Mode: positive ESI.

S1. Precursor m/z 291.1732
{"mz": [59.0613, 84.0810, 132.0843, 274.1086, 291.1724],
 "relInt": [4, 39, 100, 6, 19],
 "ann": ["", "C5H10N+", "C6H14NS+ loss of C7H13NO3", "", "C13H27N2O3S+ precursor"]}
ID: Likely formula C13H26N2O3S ([M+H]+, ion C13H27N2O3S+). Class: Carboxylic acids and derivatives. A better scan would help confirm this. tR 133 s.

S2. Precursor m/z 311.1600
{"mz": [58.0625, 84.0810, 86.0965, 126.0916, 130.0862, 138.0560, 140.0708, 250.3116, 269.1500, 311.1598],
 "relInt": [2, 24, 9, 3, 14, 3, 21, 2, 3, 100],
 "ann": ["", "C5H10N+", "C5H12N+", "C7H12NO+ loss of C8H11NO4", "C6H12NO2+ loss of C9H11NO3", "C7H8NO2+ loss of C8H15NO3", "C7H10NO2+ loss of C8H13NO3", "", "C13H21N2O4+ loss of C2H2O", "C15H23N2O5+ precursor"]}
ID: Likely formula C15H22N2O5 ([M+H]+, ion C15H23N2O5+). Class: Carboxylic acids and derivatives. tR 51 s.

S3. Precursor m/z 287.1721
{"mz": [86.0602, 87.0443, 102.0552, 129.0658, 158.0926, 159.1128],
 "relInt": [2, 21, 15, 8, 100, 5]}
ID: Small ions: 159.1128 C7H15N2O2+, 158.0926 C6H12N3O2+, 129.0658 C5H9N2O2+, 102.0552 C4H8NO2+, 87.0443 C4H7O2+. Ranked ion formulas (unconfirmed): C12H23N4O4+ (86% of fragment height). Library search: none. tR 35 s.

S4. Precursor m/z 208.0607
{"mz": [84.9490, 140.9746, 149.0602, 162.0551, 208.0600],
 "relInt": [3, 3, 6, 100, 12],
 "ann": ["", "", "C9H9O2+ loss of CHNO2", "C9H8NO2+ loss of CH2O2", "C10H10NO4+ precursor"]}
ID: Likely formula C10H9NO4 ([M+H]+, ion C10H10NO4+). tR 126 s.
Candidates for C10H9NO4 [M+H]+, with the chance of each: 6,8-dihydroxy-3,4-dihydroisoquinoline-3-carboxylic acid, O=C(O)C1Cc2cc(O)cc(O)c2C=N1 11%; none of these 89%

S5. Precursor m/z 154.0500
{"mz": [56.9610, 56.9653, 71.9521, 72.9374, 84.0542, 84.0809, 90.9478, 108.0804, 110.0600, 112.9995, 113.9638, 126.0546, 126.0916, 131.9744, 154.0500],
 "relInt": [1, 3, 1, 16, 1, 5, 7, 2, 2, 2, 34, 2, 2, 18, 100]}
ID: Likely inorganic or metal-containing ion. tR 37 s.

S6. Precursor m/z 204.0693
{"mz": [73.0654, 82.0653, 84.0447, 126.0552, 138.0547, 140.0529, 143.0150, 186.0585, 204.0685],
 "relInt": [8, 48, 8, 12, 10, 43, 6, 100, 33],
 "ann": ["C4H9O+ loss of C4H5NO2S", "C5H8N+ loss of C3H6O3S", "C4H6NO+ loss of C4H8O2S", "C6H8NO2+ loss of C2H6OS", "C7H8NO2+ loss of CH6OS", "C7H10NS+ loss of CH2O2 + H2O", "", "C8H12NO2S+ loss of H2O", "C8H14NO3S+ precursor"]}
ID: Likely formula C8H13NO3S ([M+H]+, ion C8H14NO3S+). A better scan would help confirm this. tR 41 s.

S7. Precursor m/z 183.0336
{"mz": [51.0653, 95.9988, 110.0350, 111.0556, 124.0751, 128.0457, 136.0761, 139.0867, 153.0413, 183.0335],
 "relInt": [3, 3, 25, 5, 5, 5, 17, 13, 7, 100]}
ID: Small ions: 110.0350 C4H4N3O+. No confident formula. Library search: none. tR 36 s.

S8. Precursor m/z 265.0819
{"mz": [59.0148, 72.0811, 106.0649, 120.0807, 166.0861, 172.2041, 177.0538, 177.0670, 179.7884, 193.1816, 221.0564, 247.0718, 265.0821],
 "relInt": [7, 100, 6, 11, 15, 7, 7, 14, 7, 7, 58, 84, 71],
 "ann": ["", "", "C7H8N+ loss of C5H5NO5", "C8H10N+ loss of C4H3NO5", "C9H12NO2+ loss of C3HNO3", "", "C10H9O3+ loss of C2H4N2O2", "C9H9N2O2+ loss of C3H4O3", "", "", "C10H9N2O4+ loss of C2H4O", "C12H11N2O4+ loss of H2O", "C12H13N2O5+ precursor"]}
ID: Tentative composition C12H13N2O5+. tR 118 s.

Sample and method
Organism: Mus musculus
MS platform: Q Exactive
Study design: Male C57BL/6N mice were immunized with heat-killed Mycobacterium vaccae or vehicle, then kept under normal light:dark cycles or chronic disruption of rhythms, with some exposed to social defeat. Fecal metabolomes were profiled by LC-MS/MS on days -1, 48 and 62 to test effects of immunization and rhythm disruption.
Sample metadata: latitude and longitude as deposited: 40.10 N, 107.25 W; treatment: heat-killed Mycobacterium vaccae immunization (vs vehicle); strain: C57BL/6N; material: feces; setting: chronic disruption of rhythms; method: C18 reverse phase, positive mode, Q Exactive; social defeat: SHC; time: day -1
Data set: ONR Primary - Stool
Accession: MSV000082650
